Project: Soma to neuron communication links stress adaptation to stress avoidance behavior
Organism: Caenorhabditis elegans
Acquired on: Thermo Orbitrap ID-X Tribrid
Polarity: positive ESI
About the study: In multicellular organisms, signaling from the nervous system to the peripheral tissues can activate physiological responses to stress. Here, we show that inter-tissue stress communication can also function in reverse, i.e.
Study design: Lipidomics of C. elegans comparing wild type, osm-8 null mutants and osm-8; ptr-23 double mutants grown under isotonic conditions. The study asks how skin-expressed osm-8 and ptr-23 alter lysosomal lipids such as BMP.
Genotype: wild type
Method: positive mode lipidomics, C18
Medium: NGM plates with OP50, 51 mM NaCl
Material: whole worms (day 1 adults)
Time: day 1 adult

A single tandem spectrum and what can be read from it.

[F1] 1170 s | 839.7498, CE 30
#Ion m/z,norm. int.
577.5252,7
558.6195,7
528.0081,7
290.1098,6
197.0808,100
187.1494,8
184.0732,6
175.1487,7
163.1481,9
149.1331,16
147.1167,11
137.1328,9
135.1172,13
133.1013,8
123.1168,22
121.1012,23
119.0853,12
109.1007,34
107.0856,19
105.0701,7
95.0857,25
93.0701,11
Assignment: By mass alone: 163.1481 C12H19+, 147.1167 C11H15+, 133.1013 C10H13+, 123.1168 C9H15+, 121.1012 C9H13+, 119.0853 C9H11+, 109.1007 C8H13+, 107.0856 C8H11+, 105.0701 C8H9+, 95.0857 C7H11+, 93.0701 C7H9+. No formula scored well. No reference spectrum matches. The spectrum may be mixed.
